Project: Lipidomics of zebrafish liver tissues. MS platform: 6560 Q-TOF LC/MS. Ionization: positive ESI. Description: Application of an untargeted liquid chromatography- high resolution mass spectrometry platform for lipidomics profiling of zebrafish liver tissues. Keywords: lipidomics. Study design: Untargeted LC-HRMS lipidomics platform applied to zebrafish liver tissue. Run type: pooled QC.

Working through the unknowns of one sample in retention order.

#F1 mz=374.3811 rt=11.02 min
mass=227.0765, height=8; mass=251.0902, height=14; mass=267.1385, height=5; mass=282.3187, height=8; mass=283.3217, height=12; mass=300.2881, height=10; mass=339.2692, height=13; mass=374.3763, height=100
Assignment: Tentative composition C26H48N+.

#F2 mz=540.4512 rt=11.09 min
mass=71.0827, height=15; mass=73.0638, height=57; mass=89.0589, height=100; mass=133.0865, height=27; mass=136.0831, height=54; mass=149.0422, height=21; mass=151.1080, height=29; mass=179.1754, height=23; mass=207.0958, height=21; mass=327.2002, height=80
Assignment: Tentative composition C28H62NO8+.
Candidates for C28H58O8 [M+NH4]+, with the chance of each: CCCCCCCCCCCCCCOCCOCCOCCOCCOCCOCCOCCO 0.36 | none of these 0.64
Assigned peaks: m/z 73.0638 C4H9O+ | m/z 327.2002 C14H31O8+

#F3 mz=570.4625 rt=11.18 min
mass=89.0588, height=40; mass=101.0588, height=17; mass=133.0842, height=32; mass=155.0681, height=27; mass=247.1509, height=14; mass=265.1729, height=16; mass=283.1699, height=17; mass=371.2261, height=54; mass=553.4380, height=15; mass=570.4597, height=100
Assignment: Ion formula C29H64NO9+; adduct and structure open. A better scan would help confirm this.

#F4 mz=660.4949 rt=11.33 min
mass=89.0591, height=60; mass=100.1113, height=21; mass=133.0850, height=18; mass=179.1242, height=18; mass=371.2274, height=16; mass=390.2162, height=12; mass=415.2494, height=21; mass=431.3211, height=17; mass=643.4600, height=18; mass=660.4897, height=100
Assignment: Tentative composition C32H70NO12+.
Assigned peaks: m/z 89.0591 C4H9O2+ | m/z 133.0850 C6H13O3+ | m/z 371.2274 C16H35O9+ | m/z 643.4600 C32H67O12+ (loss of NH3) | m/z 660.4897 precursor

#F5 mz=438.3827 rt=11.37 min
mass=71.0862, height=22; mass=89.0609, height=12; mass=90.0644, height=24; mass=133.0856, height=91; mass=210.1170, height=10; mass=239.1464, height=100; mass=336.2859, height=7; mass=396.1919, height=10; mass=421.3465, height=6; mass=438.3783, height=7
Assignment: Ion formula C23H52NO6+; adduct and structure open. A better scan would help confirm this.

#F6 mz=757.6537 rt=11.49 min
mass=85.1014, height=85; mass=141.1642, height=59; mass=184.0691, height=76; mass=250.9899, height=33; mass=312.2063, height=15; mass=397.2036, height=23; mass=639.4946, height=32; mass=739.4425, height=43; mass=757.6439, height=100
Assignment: Low-mass fragments fit 141.1642 C10H21+, 85.1014 C6H13+.

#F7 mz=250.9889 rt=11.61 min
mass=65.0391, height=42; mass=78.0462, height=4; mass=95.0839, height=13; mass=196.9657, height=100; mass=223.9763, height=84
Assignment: Reads as inorganic or metal-containing ion. A better scan would help confirm this.

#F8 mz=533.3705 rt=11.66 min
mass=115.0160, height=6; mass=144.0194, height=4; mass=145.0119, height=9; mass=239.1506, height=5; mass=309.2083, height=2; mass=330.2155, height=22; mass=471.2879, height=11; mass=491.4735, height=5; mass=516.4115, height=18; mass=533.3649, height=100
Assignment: Tentative composition C26H54NaO9+. This ion alone may not settle the call.

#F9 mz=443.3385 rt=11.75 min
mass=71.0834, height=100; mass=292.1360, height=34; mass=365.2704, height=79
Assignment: Ion formula C23H48NaO6+; adduct and structure open. This ion alone may not settle the call.

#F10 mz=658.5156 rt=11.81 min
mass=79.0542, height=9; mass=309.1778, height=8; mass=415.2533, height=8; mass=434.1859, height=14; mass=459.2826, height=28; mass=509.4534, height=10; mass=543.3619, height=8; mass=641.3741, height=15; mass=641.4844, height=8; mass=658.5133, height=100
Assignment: Neutral losses: NH3 to 641.4844. Low-mass fragments fit 79.0542 C6H7+.

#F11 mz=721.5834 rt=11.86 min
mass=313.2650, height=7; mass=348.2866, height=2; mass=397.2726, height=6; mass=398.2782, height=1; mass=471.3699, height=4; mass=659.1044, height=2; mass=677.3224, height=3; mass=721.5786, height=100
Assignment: Formula candidates: C40H82O8P+, score 0.09.

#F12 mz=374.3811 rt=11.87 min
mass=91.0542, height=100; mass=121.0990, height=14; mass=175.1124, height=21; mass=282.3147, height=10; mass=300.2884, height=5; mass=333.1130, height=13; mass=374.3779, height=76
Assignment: C26H48N+; most likely C26H48N as [M]+. No structure assigned.
Candidates, with the chance of each: benzyl-heptadecyl-dimethylazanium, CCCCCCCCCCCCCCCCC[N+](C)(C)Cc1ccccc1 as [M]+ 0.42 | N-benzyl-N-methyloctadecan-1-amine, CCCCCCCCCCCCCCCCCCN(C)Cc1ccccc1 as [M+H]+ 0.12 | N-benzylnonadecan-1-amine, CCCCCCCCCCCCCCCCCCCNCc1ccccc1 as [M+H]+ (in silico) 0.05 | none of these 0.41
Assigned peaks: m/z 91.0542 C7H7+ | m/z 282.3147 C19H40N+ (loss of C7H8) | m/z 374.3779 precursor

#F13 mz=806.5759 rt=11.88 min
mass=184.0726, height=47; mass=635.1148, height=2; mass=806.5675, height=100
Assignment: C46H81NO8P+; most likely C46H80NO8P as [M+H]+. No structure assigned. Class: Glycerophospholipids. A better scan would help confirm this.
Assigned peaks: m/z 184.0726 C5H15NO4P+ | m/z 806.5675 precursor

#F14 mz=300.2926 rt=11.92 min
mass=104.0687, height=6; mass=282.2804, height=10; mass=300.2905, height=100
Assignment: Ion formula C18H38NO2+; adduct and structure open. A better scan would help confirm this.
Assigned peaks: m/z 282.2804 C18H36NO+ (loss of H2O) | m/z 300.2905 precursor

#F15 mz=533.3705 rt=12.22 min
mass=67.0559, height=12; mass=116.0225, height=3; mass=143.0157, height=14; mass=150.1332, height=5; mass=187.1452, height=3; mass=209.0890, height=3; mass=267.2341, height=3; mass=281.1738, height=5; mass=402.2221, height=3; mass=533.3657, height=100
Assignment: Ion formula C26H54NaO9+; adduct and structure open. This ion alone may not settle the call.
